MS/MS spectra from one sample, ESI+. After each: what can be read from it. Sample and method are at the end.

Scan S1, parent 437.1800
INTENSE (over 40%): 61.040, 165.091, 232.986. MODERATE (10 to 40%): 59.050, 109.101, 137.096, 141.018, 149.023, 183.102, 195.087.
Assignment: Fragments with one fitting formula: 137.096 C9H13O+, 109.101 C8H13+, 59.050 C3H7O+. RT = 1.9 min

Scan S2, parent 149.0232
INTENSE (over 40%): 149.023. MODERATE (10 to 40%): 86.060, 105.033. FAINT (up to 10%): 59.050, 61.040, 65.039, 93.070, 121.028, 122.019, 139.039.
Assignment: Best ion formula, uncertain: C8H5O3+. RT = 1.9 min

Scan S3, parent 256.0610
INTENSE (over 40%): 84.081 [C5H10N+], 130.086 [C6H12NO2+], 131.047 [C7H8NaO+], 166.032 [C8H8NOS+ loss of CH7NaO3], 192.102, 238.107. MODERATE (10 to 40%): 109.065 [C7H9O+], 134.060 [C8H8NO+], 152.974, 177.030.
Assignment: Ion C9H15NNaO4S+, likely [M+Na]+ of C9H15NO4S; structure open. This ion alone may not settle the call. Estimated probability 0.81. RT = 1.9 min

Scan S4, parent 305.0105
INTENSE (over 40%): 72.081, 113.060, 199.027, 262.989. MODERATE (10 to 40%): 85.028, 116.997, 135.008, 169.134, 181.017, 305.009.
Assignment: Formula candidates: C9H10ClN4O4S+, score 0.11. Fragments with one fitting formula: 85.028 C4H5O2+, 72.081 C4H10N+. RT = 1.9 min

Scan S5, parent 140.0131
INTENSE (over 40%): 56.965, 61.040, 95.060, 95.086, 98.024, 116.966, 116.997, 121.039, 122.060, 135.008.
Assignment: No annotation. RT = 2.0 min

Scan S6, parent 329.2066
INTENSE (over 40%): 168.102 [C9H14NO2+], 329.207 [C16H29N2O5+ (precursor)]. MODERATE (10 to 40%): 162.112 [C7H16NO3+], 166.053, 186.113 [C9H16NO3+], 220.097, 270.133 [C13H20NO5+ loss of C3H9N]. FAINT (up to 10%): 85.029 [C4H5O2+], 174.091 [C11H12NO+], 284.095.
Assignment: Ion C16H29N2O5+, likely [M+H]+ of C16H28N2O5; structure open. Estimated probability 0.79. RT = 2.0 min.
Candidates for C16H28N2O5 [M+H]+, with the chance of each: C[N+](C)(C)CC(CC(=O)[O-])OC(=O)CCC(=O)N1CCCCC1 (in silico), p=0.18 | something else, p=0.82

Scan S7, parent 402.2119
INTENSE (over 40%): 202.107 [C9H16NO4+], 402.212 [C19H32NO8+ (precursor)]. MODERATE (10 to 40%): 61.040, 86.096 [C5H12N+], 116.071 [C5H10NO2+], 123.117 [C9H15+], 145.049 [C6H9O4+], 149.060 [C9H9O2+], 209.081 [C11H13O4+], 225.109.
Assignment: Ion C19H32NO8+, likely [M+H]+ of C19H31NO8; structure open. Class: Carboxylic acids and derivatives. This scan alone may not settle the call. Estimated probability 0.89. RT = 2.0 min.
Candidates for C19H31NO8 [M+H]+, with the chance of each: CC1(C)CC(OC(=O)CCC(=O)O)CC(C)(C)N1CCOC(=O)CCC(=O)O (in silico), p=0.18 | something else, p=0.82

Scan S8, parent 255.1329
INTENSE (over 40%): 84.081 [C5H10N+], 130.086 [C6H12NO2+], 192.102 [C11H14NO2+ loss of CH5NO2], 238.107 [C12H16NO4+ loss of NH3], 255.134 [C12H19N2O4+ (precursor)]. MODERATE (10 to 40%): 109.065 [C7H9O+], 152.974, 166.032, 166.087 [C9H12NO2+ loss of C3H7NO2], 177.029.
Assignment: Ion C12H19N2O4+, likely [M+H]+ of C12H18N2O4; structure open. Class: Carboxylic acids and derivatives. Estimated probability 0.87. RT = 2.0 min

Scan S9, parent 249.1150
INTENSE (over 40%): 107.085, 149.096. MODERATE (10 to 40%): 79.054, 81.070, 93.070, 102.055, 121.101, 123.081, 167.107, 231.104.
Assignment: Precursor loses H2O to 231.104. Fragments with one fitting formula: 121.101 C9H13+, 107.085 C8H11+, 93.070 C7H9+, 81.070 C6H9+, 79.054 C6H7+. RT = 2.0 min

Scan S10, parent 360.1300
INTENSE (over 40%): 149.060 [C9H9O2+], 184.037 [C8H8O5+•], 185.081 [C9H13O4+]. MODERATE (10 to 40%): 85.028 [C4H5O2+], 109.065 [C7H9O+], 113.023 [C5H5O3+], 121.065 [C8H9O+], 141.018 [C6H5O4+], 183.102 [C10H15O3+], 275.070.
Assignment: Ion C15H22NO9+, likely [M+NH4]+ of C15H18O9; structure open. Estimated probability 0.87. RT = 2.0 min

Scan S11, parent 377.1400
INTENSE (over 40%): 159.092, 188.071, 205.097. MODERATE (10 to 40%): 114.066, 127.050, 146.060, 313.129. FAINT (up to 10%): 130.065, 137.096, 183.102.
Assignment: Fragments with one fitting formula: 159.092 C10H11N2+, 137.096 C9H13O+, 130.065 C9H8N+, 127.050 C5H7N2O2+, 114.066 C4H8N3O+. Commonly read as 159.092 (tryptophan immonium), though other structures fit. RT = 2.0 min

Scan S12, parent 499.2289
INTENSE (over 40%): 85.028 [C4H5O2+], 379.187 [C19H27N2O6+], 499.228 [C23H35N2O10+ (precursor)]. MODERATE (10 to 40%): 60.081 [C3H10N+], 120.044 [C7H6NO+], 130.065 [C9H8N+], 148.075 [C9H10NO+], 158.060 [C10H8NO+], 172.076 [C11H10NO+], 200.070 [C12H10NO2+].
Assignment: Ion C23H35N2O10+, likely [M+H]+ of C23H34N2O10; structure open. Estimated probability 0.83. RT = 2.0 min.
Candidates for C23H34N2O10 [M+H]+, with the chance of each: C[N+](C)(C)CC(CC(=O)[O-])OC(=O)CCC(=O)c1ccccc1NC1OC(CO)C(O)C(O)C1O (in silico), p=0.15 | something else, p=0.85

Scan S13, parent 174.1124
INTENSE (over 40%): 86.096 [C5H12N+ loss of C3H4O3], 128.107 [C7H14NO+ loss of CH2O2]. MODERATE (10 to 40%): 132.102 [C6H14NO2+ loss of C2H2O]. FAINT (up to 10%): 69.070 [C5H9+], 89.964, 100.076, 109.065, 113.964, 132.970, 156.102 [C8H14NO2+ loss of H2O].
Assignment: [M+H]+ of C8H15NO3; a weak lead is N-acetyl-l-leucine, CC(=O)NC(CC(C)C)C(=O)O or something close to it. Class: Carboxylic acids and derivatives. Estimated probability 0.62. RT = 2.0 min.
Candidates for C8H15NO3 [M+H]+, with the chance of each: N-acetyl-l-leucine, CC(=O)NC(CC(C)C)C(=O)O, p=0.62 | N-Acetyl-allo-isoleucine, CCC(C)C(NC(C)=O)C(=O)O, p=0.06 | N-acetyl-d-norleucine, CCCCC(NC(C)=O)C(=O)O, p=0.06 | something else, p=0.26

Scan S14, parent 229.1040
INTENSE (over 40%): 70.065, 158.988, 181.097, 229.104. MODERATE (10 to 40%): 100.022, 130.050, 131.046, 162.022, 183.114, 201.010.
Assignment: No annotation. RT = 2.0 min

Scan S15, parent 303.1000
INTENSE (over 40%): 172.043 [C7H10NO2S+], 215.085 [C9H15N2O2S+ loss of C3H4O3]. MODERATE (10 to 40%): 84.045 [C4H6NO+], 85.029 [C4H5O2+], 95.086 [C7H11+], 130.050 [C5H8NO3+], 197.074 [C9H13N2OS+], 198.058 [C9H12NO2S+], 257.095 [C11H17N2O3S+ loss of CH2O2], 261.090 [C10H17N2O4S+ loss of C2H2O].
Assignment: Ion C12H19N2O5S+, likely [M+H]+ of C12H18N2O5S; structure open. Class: Carboxylic acids and derivatives. Estimated probability 0.88. RT = 2.0 min

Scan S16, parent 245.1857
INTENSE (over 40%): 86.096 [C5H12N+]. MODERATE (10 to 40%): 84.081 [C5H10N+], 85.028 [C4H5O2+], 130.050 [C5H8NO3+], 157.076, 163.003, 182.154 [C11H20NO+ loss of CH5NO2]. FAINT (up to 10%): 144.992, 158.060, 245.186 [C12H25N2O3+ (precursor)].
Assignment: Ion C12H25N2O3+, likely [M+H]+ of C12H24N2O3; structure open. Class: Carboxylic acids and derivatives. Estimated probability 0.90. RT = 2.0 min.
Candidates for C12H24N2O3 [M+H]+, with the chance of each: Leucylleucine, CC(C)CC(N)C(=O)NC(CC(C)C)C(=O)O, p=0.16 | H-Leu-Ile-OH, CCC(C)C(NC(=O)C(N)CC(C)C)C(=O)O, p=0.08 | H-Ile-Leu-OH, CCC(C)C(N)C(=O)NC(CC(C)C)C(=O)O, p=0.05 | something else, p=0.71

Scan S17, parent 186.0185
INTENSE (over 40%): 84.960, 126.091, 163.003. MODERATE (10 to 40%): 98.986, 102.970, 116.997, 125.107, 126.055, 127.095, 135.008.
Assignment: Unassigned. RT = 2.0 min

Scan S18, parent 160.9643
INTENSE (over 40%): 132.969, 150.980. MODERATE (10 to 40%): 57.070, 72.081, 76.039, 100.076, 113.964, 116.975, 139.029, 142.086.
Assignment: Precursor loses CO to 132.969, CO2 to 116.975. RT = 2.0 min

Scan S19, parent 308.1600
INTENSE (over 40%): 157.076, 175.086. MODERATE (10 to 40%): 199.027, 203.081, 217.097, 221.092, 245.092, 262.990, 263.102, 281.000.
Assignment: Formula candidates: C15H22N3O4+, score 0.33. Precursor loses C2H7N to 263.102, C3H9NO2 to 217.097. Fragments with one fitting formula: 157.076 C10H9N2+. RT = 2.0 min

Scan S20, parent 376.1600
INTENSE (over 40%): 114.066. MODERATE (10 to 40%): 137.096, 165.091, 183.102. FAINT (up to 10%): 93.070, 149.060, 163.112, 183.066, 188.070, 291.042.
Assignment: Best ion formula, uncertain: C16H26NO9+. This scan alone may not settle the call. RT = 2.1 min

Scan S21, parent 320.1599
INTENSE (over 40%): 70.065 [C4H8N+]. MODERATE (10 to 40%): 120.081 [C8H10N+], 217.134 [C13H17N2O+], 223.108 [C11H15N2O3+ loss of C5H7NO]. FAINT (up to 10%): 245.128 [C14H17N2O2+ loss of C2H5NO2], 320.160 [C16H22N3O4+ (precursor)].
Assignment: Likely Pro-Phe-Gly, O=C(O)CNC(=O)C(Cc1ccccc1)NC(=O)C1CCCN1 or a close isomer (C16H21N3O4, [M+H]+). Class: Polypeptides. Estimated probability 0.78. RT = 2.1 min.
Candidates for C16H21N3O4 [M+H]+, with the chance of each: Pro-Phe-Gly, O=C(O)CNC(=O)C(Cc1ccccc1)NC(=O)C1CCCN1, p=0.78 | something else, p=0.22

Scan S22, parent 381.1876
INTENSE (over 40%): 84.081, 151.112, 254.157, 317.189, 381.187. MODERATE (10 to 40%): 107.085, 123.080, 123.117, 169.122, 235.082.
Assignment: Formula candidates: C16H33N2O4S2+, score 0.34. Fragments with one fitting formula: 151.112 C10H15O+, 123.117 C9H15+, 123.080 C8H11O+, 107.085 C8H11+, 84.081 C5H10N+. Commonly read as 84.081 (lysine or pipecolate immonium), though other structures fit. RT = 2.1 min

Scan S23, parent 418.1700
INTENSE (over 40%): 145.101 [C11H13+], 207.065 [C11H11O4+]. MODERATE (10 to 40%): 61.040, 91.054 [C7H7+], 117.070 [C9H9+], 143.086 [C11H11+], 171.081 [C12H11O+], 175.040 [C10H7O3+], 189.091 [C12H13O2+], 225.076 [C11H13O5+].
Assignment: Ion C18H28NO10+, likely [M+NH4]+ of C18H24O10; structure open. Estimated probability 0.79. RT = 2.1 min.
Candidates for C18H24O10 [M+NH4]+, with the chance of each: COc1cc(C=CC(=O)OCC2OC(OC)C(O)C(O)C2O)cc(OC)c1O, p=0.30 | COC(=O)C=Cc1cc(OC)c(OC2OC(CO)C(O)C(O)C2O)c(OC)c1, p=0.29 | something else, p=0.41

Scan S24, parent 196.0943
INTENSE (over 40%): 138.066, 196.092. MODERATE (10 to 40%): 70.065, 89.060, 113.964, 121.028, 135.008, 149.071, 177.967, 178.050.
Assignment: The ion is C8H15NNaO3+. This ion alone may not settle the call. RT = 2.1 min

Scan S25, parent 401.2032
INTENSE (over 40%): 86.096 [C5H12N+], 116.071 [C5H10NO2+]. MODERATE (10 to 40%): 61.040, 70.065 [C4H8N+], 149.060 [C9H9O2+], 209.081 [C11H13O4+], 225.110 [C10H15N3O3+•]. FAINT (up to 10%): 114.066 [C4H8N3O+], 173.056 [C6H9N2O4+], 258.144 [C11H20N3O4+].
Assignment: Ion C17H29N4O7+, likely [M+H]+ of C17H28N4O7; structure open. Estimated probability 0.85. RT = 2.1 min

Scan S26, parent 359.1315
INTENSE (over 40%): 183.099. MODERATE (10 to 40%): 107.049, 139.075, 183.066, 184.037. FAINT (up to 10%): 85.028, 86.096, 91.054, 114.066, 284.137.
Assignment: Precursor loses C6H8O6 to 183.099. Fragments with one fitting formula: 114.066 C4H8N3O+, 107.049 C7H7O+, 91.054 C7H7+, 86.096 C5H12N+, 85.028 C4H5O2+. RT = 2.1 min

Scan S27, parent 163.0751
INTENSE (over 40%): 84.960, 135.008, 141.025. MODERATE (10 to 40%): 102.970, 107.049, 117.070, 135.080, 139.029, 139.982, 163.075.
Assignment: The ion is C10H11O2+. Some main peaks are unassigned, so the spectrum may be mixed. RT = 2.1 min

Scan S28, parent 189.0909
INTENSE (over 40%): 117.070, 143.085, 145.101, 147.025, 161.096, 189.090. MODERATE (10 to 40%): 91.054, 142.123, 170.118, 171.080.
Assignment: Precursor loses H2O to 171.080, CO to 161.096, CO2 to 145.101, CH2O2 to 143.085. Fragments with one fitting formula: 145.101 C11H13+, 143.085 C11H11+, 142.123 C8H16NO+, 117.070 C9H9+, 91.054 C7H7+. Commonly read as 91.054 (benzyl or tropylium), though other structures fit. RT = 2.1 min

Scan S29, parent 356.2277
INTENSE (over 40%): 99.044 [C5H7O2+], 134.027. MODERATE (10 to 40%): 88.022, 114.066, 117.054 [C5H9O3+], 176.037, 181.085 [C10H13O3+]. FAINT (up to 10%): 73.029 [C3H5O2+], 161.081 [C7H13O4+], 311.170 [C13H27O8+ loss of C2H7N].
Assignment: Best ion formula, uncertain: C15H34NO8+. Estimated probability 0.68. RT = 2.1 min

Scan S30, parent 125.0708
INTENSE (over 40%): 97.076 [C5H9N2+ loss of CO], 125.071 [C6H9N2O+ (precursor)]. MODERATE (10 to 40%): 55.055 [C4H7+ loss of C2H2N2O], 84.960, 96.068, 108.044 [C6H6NO+ loss of NH3]. FAINT (up to 10%): 80.050 [C5H6N+ loss of CH3NO], 81.070, 84.044 [C4H6NO+ loss of C2H3N], 102.970.
Assignment: Ion C6H9N2O+, likely [M+H]+ of C6H8N2O; structure open. Estimated probability 0.78. RT = 2.2 min

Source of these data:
Organism or sample type: Homo sapiens
MS platform: Q Exactive
Preparation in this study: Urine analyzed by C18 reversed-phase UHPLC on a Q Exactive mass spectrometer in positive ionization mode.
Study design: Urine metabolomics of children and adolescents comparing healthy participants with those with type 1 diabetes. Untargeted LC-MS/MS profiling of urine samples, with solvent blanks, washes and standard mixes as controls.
This injection: method: C18 RP-UHPLC positive mode, Q Exactive; clinical group: type 1 diabetes; material: urine
Project: SEED Grants - - Urine
